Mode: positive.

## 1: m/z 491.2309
strong (>30%): 435.1700 [C19H33O7P2+ loss of C4H8] 229.0016
medium (5-30%): 183.0419 491.2270 379.1124 165.0324 [C5H10O4P+]
weak (<5%): 117.0110 147.0208 [C5H8O3P+] 417.1567 228.2881 229.0263
Ion formula probably C23H41O7P2+. Likely class: Benzene and substituted derivatives. Estimated probability 0.59. Retention time: 1.8 min.

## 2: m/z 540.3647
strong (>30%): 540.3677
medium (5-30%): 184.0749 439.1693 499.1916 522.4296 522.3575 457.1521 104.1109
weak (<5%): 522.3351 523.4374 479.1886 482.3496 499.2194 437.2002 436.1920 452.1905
Ion formula probably C26H55NO8P+. Retention time: 1.8 min.

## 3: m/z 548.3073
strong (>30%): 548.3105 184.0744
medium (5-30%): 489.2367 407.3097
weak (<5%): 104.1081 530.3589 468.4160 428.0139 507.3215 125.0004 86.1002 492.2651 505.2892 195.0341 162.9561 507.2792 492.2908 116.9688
Neutral losses: C3H9N to 489.2367. Small ions: 104.1081 C5H14NO+. Retention time: 1.9 min.

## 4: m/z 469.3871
strong (>30%): 469.3906 [precursor] 433.3691 [C28H49O3+ loss of 2 H2O] 415.3599 [C28H47O2+ loss of 3 H2O]
medium (5-30%): 451.3814 [C28H51O4+ loss of H2O] 405.3731 [C27H49O2+ loss of CH2O2 + H2O] 397.3517 291.2369 391.3600 [C26H47O2+ loss of C2H6O3] 387.3607 [C27H47O+ loss of CH6O4] 263.2438 367.3688
weak (<5%): 452.3624 451.3205 409.3703 [C26H49O3+ loss of C2H4O2] 179.1435 [C12H19O+] 245.2239 121.1020 245.1636
Ion C28H53O5+, likely [M+H]+ of C28H52O5; structure open. Estimated probability 0.75. Retention time: 1.9 min.

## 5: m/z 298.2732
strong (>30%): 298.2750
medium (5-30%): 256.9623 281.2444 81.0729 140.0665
The ion is C18H36NO2+. Retention time: 1.9 min.

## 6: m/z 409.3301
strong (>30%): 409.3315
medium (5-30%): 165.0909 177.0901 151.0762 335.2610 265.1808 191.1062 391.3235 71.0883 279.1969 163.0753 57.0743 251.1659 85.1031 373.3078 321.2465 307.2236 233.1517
Ion formula probably C25H45O4+. A better scan would help confirm this. Retention time: 2.0 min.

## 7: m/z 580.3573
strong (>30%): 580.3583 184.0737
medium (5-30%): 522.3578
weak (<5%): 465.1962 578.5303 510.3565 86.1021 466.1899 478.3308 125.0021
Formula candidates: C28H55NO9P+ (67% of fragment height). Retention time: 2.0 min.

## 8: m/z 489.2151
strong (>30%): 377.0926 [C15H23O7P2+] 489.2177 [precursor] 321.0298 [C11H15O7P2+] 433.1549 [C19H31O7P2+ loss of C4H8]
medium (5-30%): 147.0208 [C5H8O3P+]
weak (<5%): 175.0169 [C6H8O4P+] 241.0640 165.0322
Ion formula probably C23H39O7P2+. Another ion of the same compound would help confirm this. Estimated probability 0.77. Retention time: 2.1 min.

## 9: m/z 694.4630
strong (>30%): 694.4645 [precursor]
medium (5-30%): 184.0739 [C5H15NO4P+] 579.5329
weak (<5%): 692.2820 635.3435 636.4230 [C32H63NO9P+ loss of C3H6O] 125.0002 [C2H6O4P+] 634.2653 407.2553
Ion formula probably C35H69NO10P+. Estimated probability 0.58. Retention time: 2.1 min.

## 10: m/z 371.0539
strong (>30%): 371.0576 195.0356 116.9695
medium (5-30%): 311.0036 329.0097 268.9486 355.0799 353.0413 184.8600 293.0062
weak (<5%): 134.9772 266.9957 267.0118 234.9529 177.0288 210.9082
Likely metal adduct ion. A better scan would help confirm this. Estimated probability 0.75. Retention time: 2.1 min.

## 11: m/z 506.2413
strong (>30%): 377.0915 [C15H23O7P2+] 489.2172 [C23H39O7P2+ loss of NH3] 433.1541 [C19H31O7P2+ loss of C4H11N] 321.0287 [C11H15O7P2+]
medium (5-30%): 506.2428 [precursor] 147.0208 [C5H8O3P+]
weak (<5%): 175.0153 241.0619
Ion C23H42NO7P2+, likely [M+NH4]+ of C23H38O7P2; structure open. Estimated probability 0.81. Retention time: 2.1 min.
Ranked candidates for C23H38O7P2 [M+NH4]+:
CC(C)(C)c1cc(C(C)(C)C)c(OP2OCC3(CO2)COP(=O)(O)OC3)c(C(C)(C)C)c1 (in silico) (18%)
something else (82%)

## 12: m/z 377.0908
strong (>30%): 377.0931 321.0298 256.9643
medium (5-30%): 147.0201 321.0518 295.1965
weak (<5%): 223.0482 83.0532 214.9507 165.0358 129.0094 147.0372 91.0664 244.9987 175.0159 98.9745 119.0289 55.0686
Probably not a sample metabolite as such: iron adduct ion, FeC17H23NO5+. Estimated probability 0.82. Retention time: 2.2 min.

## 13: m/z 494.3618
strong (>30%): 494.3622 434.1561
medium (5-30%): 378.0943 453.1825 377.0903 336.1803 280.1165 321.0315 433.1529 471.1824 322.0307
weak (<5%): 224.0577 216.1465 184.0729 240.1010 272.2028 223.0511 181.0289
Ion formula probably C25H53NO6P+. Much of the strong signal is not assigned to this ion. Retention time: 2.2 min.

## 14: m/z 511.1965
strong (>30%): 511.1980 [precursor] 455.1361 [C19H30NaO7P2+ loss of C4H8]
weak (<5%): 390.9818 184.0747
Ion C23H38NaO7P2+, likely [M+Na]+ of C23H38O7P2; structure open. Another ion of the same compound would help confirm this. Estimated probability 0.75. Retention time: 2.2 min.

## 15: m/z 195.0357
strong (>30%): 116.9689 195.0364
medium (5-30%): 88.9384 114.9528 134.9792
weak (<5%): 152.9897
Likely inorganic or metal-containing ion. Estimated probability 0.80. Retention time: 2.2 min.

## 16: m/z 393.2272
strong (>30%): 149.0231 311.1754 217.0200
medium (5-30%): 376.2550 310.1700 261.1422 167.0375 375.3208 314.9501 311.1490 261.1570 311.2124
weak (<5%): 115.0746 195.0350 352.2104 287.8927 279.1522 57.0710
Ion formula probably C22H33O6+. Retention time: 2.3 min.

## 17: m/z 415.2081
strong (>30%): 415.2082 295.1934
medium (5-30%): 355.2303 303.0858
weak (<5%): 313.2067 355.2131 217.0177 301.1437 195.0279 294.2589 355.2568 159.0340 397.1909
Ion formula probably C22H32NaO6+. Another ion of the same compound would help confirm this. Retention time: 2.3 min.

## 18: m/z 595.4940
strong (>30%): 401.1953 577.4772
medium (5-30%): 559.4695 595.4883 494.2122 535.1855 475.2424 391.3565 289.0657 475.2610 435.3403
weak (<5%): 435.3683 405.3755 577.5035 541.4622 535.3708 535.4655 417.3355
The ion is C36H67O6+. A better scan would help confirm this. Retention time: 2.3 min.

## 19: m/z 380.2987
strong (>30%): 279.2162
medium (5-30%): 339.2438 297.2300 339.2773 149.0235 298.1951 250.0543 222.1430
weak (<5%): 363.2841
Formula candidates: C19H42NO6+ (49% of fragment height). Retention time: 2.3 min.

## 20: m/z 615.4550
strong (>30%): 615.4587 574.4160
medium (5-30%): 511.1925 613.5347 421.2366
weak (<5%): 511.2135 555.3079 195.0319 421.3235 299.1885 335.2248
Ion formula probably C36H64NaO6+. Another ion of the same compound would help confirm this. Retention time: 2.3 min.

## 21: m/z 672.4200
strong (>30%): 672.4197 [precursor] 613.3502 [C30H55NaO9P+ loss of C3H9N]
medium (5-30%): 489.3528 [C30H50O3P+] 184.0747
weak (<5%): 467.3771 614.1813 478.2098
Ion formula probably C33H64NNaO9P+. Estimated probability 0.65. Retention time: 2.3 min.

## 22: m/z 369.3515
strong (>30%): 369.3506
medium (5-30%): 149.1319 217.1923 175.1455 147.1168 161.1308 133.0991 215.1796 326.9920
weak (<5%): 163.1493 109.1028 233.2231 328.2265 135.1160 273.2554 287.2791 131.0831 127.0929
The ion is C27H45+. Retention time: 2.5 min.

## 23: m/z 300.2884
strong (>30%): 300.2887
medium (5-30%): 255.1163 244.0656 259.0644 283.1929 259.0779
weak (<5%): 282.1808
The ion is C18H38NO2+. Retention time: 2.5 min.

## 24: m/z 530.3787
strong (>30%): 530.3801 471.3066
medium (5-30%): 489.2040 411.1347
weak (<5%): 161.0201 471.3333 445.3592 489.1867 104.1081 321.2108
Neutral losses: C3H9N to 471.3066. Small ions: 104.1081 C5H14NO+. Retention time: 2.5 min.

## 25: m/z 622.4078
strong (>30%): 622.4064 [precursor] 184.0740 [C5H15NO4P+]
medium (5-30%): 562.3194
weak (<5%): 503.2565 428.0173 506.2951 503.2435 104.1075 [C5H14NO+] 429.3702 562.2034 427.0204 506.3322 604.3018 324.9060 537.2167 427.0481 353.1901 459.2212
Tentatively the lipid PC 23:1;O (C31H60NO9P, [M+H]+). Estimated probability 0.51. Retention time: 2.6 min.

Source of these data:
Species: Homo sapiens
Method: QTOF positive mode
Material: plasma
Study: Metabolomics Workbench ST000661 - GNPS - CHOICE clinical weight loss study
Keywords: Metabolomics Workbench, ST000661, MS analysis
